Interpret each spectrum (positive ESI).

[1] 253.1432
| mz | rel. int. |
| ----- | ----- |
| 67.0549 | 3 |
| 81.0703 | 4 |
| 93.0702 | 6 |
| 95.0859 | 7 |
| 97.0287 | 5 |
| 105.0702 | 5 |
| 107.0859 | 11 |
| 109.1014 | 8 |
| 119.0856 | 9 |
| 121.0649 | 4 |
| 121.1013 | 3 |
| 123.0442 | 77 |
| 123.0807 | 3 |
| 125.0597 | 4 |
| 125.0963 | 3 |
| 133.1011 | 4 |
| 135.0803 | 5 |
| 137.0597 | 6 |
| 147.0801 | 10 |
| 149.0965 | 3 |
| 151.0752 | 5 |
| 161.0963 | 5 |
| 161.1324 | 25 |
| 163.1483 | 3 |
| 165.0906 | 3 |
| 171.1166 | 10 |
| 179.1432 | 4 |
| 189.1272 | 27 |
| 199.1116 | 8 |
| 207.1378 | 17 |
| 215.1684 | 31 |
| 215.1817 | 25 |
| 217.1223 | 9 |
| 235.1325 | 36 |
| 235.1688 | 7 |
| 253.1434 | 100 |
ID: Ion C14H21O4+, likely [M+H]+ of C14H20O4; structure open. RT = 8.2 min.
Peak formulas, by exact mass: 81.0703 C6H9+ (C8H12O4 lost); 93.0702 C7H9+ (C7H12O4 lost); 95.0859 C7H11+ (C7H10O4 lost); 97.0287 C5H5O2+ (C9H16O2 lost); 105.0702 C8H9+ (C6H12O4 lost); 107.0859 C8H11+ (C6H10O4 lost); 109.1014 C8H13+ (C6H8O4 lost); 119.0856 C9H11+ (C5H10O4 lost); 121.0649 C8H9O+ (C6H12O3 lost); 123.0442 C7H7O2+ (C7H14O2 lost); 125.0597 C7H9O2+ (C7H12O2 lost); 133.1011 C10H13+ (C4H8O4 lost); 135.0803 C9H11O+ (C5H10O3 lost); 137.0597 C8H9O2+ (C6H12O2 lost); 147.0801 C10H11O+ (C4H10O3 lost); 151.0752 C9H11O2+ (C5H10O2 lost); 161.0963 C11H13O+ (C3H8O3 lost); 161.1324 C12H17+ (C2H4O4 lost); 165.0906 C10H13O2+ (C4H8O2 lost); 171.1166 C13H15+ (CH6O4 lost); 179.1432 C12H19O+ (C2H2O3 lost); 189.1272 C13H17O+ (CH2O2 + H2O lost); 199.1116 C14H15O+ (3 H2O lost); 207.1378 C13H19O2+ (CH2O2 lost); 217.1223 C14H17O2+ (2 H2O lost); 235.1325 C14H19O3+ (H2O lost); 253.1434 C14H21O4+ (precursor)

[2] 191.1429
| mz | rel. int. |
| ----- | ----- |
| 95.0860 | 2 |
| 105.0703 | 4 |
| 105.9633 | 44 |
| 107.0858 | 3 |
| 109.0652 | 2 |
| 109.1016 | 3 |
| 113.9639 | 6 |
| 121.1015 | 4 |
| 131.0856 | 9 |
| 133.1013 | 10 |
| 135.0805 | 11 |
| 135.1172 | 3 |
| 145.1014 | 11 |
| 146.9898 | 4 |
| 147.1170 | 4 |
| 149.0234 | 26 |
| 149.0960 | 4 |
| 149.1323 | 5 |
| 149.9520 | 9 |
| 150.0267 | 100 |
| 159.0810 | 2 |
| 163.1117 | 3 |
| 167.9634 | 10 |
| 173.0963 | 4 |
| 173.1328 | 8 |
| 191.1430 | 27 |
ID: Best ion formula, uncertain: C13H19O+. Much of the strong signal is not assigned to this ion. RT = 8.4 min

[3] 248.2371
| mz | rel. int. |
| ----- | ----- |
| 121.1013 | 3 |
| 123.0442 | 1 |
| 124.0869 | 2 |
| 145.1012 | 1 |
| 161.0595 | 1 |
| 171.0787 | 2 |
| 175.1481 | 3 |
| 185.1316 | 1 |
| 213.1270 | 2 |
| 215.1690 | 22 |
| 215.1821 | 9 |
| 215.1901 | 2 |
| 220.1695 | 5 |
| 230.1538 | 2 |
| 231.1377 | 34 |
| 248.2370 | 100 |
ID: By mass alone: 121.1013 C9H13+. RT = 8.0 min

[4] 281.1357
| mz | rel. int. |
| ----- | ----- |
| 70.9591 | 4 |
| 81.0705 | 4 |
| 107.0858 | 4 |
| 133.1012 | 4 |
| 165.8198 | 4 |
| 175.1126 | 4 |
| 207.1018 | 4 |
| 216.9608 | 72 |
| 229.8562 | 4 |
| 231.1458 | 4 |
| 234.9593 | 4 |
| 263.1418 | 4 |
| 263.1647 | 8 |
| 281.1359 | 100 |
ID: The ion is C13H22NaO5+. Another ion of the same compound would help confirm this. RT = 7.8 min

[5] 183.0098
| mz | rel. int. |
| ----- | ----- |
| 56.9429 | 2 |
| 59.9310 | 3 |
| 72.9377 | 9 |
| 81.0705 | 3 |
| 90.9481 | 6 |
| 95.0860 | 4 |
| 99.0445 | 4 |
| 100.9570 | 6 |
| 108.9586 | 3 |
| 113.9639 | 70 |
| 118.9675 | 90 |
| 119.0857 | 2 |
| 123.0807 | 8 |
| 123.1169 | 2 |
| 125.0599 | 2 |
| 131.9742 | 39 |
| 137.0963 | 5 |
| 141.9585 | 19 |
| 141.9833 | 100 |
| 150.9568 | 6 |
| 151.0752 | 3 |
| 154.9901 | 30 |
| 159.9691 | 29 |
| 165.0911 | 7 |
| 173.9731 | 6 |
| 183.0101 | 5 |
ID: Reads as inorganic or metal-containing ion. RT = 8.2 min

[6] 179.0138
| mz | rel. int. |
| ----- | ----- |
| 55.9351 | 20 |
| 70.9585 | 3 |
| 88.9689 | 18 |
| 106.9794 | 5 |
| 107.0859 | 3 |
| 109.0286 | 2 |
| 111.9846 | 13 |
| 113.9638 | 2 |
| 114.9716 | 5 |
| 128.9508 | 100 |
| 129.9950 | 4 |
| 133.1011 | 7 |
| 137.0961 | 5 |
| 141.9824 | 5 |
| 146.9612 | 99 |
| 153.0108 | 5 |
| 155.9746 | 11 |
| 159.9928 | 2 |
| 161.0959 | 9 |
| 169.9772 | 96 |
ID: Reads as inorganic or metal-containing ion. RT = 7.8 min

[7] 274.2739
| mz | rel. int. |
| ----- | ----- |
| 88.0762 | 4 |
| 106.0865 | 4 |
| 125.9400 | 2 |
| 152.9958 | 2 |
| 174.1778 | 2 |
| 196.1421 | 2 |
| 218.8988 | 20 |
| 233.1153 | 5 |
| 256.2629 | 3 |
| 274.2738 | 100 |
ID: The ion is C16H36NO2+. RT = 7.6 min

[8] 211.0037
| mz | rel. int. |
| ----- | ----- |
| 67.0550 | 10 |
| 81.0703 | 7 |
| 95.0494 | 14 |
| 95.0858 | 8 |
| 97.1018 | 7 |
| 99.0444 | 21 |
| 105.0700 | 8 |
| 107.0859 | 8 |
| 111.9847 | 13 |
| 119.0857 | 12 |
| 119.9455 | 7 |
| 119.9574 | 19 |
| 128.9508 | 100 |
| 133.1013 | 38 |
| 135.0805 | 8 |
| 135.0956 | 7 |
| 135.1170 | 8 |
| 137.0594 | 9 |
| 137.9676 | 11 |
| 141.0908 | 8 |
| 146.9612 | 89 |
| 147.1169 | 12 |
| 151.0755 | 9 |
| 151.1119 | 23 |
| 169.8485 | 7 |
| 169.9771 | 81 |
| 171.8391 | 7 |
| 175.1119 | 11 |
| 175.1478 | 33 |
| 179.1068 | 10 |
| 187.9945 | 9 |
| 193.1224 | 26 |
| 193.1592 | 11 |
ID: Probably not a sample metabolite as such: iron adduct ion, FeC6H9N3O2+. RT = 7.7 min

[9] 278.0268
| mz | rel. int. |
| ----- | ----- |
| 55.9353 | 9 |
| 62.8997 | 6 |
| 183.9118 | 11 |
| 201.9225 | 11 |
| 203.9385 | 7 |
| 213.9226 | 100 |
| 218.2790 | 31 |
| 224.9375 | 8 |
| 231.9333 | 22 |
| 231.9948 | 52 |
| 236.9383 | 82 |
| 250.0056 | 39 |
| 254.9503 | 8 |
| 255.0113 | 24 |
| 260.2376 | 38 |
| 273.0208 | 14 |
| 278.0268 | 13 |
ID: Reads as inorganic or metal-containing ion. RT = 8.3 min

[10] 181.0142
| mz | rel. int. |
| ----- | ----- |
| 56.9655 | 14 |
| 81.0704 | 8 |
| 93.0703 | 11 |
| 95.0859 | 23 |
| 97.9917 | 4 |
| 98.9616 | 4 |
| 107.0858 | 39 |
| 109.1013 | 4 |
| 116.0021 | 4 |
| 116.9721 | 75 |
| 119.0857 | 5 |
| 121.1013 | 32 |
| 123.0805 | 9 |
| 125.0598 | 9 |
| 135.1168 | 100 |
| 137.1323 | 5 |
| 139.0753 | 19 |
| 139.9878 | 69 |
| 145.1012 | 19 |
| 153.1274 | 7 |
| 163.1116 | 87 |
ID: Reads as inorganic or metal-containing ion. A better scan would help confirm this. RT = 7.9 min

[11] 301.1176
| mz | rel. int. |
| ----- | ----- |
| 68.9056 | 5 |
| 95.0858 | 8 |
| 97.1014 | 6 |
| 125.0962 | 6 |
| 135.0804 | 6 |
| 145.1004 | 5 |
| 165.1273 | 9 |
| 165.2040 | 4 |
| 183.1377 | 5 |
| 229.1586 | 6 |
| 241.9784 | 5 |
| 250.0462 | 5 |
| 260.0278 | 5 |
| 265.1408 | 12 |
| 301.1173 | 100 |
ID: Ion C13H23ClNaO4+, likely [M+Na]+ of C13H23ClO4; structure open. A better scan would help confirm this. RT = 7.5 min.
Peak formulas, by exact mass: 95.0858 C7H11+; 97.1014 C7H13+; 125.0962 C8H13O+ (C5H10ClNaO3 lost); 135.0804 C9H11O+ (C4H12ClNaO3 lost); 145.1004 C11H13+ (C2H10ClNaO4 lost); 165.1273 C11H17O+ (C2H6ClNaO3 lost); 183.1377 C11H19O2+ (C2H4ClNaO2 lost); 265.1408 C13H22NaO4+ (HCl lost); 301.1173 C13H23ClNaO4+ (precursor)

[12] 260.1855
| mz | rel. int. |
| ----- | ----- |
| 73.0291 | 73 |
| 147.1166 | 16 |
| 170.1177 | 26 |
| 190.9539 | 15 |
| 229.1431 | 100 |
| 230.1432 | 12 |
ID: Best ion formula, uncertain: C13H26NO4+. RT = 8.4 min.
Peak formulas, by exact mass: 73.0291 C3H5O2+ (C10H21NO2 lost); 147.1166 C11H15+ (C2H11NO4 lost); 170.1177 C9H16NO2+ (C4H10O2 lost); 229.1431 C12H21O4+ (CH5N lost)

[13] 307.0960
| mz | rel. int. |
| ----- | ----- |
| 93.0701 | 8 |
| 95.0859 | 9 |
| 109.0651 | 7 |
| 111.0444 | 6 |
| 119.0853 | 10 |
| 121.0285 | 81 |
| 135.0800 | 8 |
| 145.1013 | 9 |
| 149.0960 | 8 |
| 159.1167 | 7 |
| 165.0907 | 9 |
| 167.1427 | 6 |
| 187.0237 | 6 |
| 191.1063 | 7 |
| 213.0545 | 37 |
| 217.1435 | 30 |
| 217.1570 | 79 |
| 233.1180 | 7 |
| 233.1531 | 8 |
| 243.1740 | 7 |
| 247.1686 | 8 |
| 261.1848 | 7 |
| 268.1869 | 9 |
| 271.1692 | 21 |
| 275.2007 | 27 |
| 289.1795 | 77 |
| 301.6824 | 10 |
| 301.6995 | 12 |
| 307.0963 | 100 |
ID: By mass alone: 149.0960 C10H13O+, 145.1013 C11H13+, 119.0853 C9H11+, 111.0444 C6H7O2+, 109.0651 C7H9O+, 95.0859 C7H11+, 93.0701 C7H9+. RT = 8.2 min

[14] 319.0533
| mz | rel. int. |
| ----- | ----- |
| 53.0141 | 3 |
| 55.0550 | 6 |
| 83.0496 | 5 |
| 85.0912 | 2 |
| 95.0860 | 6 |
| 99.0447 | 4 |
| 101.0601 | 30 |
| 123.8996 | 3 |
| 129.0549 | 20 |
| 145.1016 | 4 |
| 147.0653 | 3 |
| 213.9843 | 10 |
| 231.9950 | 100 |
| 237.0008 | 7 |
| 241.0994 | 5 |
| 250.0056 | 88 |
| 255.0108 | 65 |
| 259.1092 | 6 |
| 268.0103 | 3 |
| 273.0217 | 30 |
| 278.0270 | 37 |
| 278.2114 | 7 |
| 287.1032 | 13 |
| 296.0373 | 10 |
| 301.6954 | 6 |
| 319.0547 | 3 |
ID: By mass alone: 129.0549 C6H9O3+, 101.0601 C5H9O2+, 95.0860 C7H11+. RT = 8.1 min

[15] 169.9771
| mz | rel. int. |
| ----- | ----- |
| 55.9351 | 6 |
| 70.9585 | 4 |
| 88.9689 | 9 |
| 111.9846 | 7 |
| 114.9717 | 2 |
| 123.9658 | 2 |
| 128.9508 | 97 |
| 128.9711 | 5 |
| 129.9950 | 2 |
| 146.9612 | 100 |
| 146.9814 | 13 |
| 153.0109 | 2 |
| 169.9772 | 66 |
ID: Reads as inorganic or metal-containing ion. RT = 7.8 min

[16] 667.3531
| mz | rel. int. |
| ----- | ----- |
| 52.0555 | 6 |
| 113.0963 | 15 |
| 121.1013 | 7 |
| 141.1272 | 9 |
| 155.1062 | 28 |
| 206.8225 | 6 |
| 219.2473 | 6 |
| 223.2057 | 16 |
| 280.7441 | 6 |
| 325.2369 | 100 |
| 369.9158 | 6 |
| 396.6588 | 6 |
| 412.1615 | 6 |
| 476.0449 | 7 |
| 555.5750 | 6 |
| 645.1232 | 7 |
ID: By mass alone: 141.1272 C9H17O+, 121.1013 C9H13+, 113.0963 C7H13O+. RT = 7.7 min

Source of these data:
Organism listed for the study: Synechococcus and Environmental
Instrument: Q-Exactive HF
Preparation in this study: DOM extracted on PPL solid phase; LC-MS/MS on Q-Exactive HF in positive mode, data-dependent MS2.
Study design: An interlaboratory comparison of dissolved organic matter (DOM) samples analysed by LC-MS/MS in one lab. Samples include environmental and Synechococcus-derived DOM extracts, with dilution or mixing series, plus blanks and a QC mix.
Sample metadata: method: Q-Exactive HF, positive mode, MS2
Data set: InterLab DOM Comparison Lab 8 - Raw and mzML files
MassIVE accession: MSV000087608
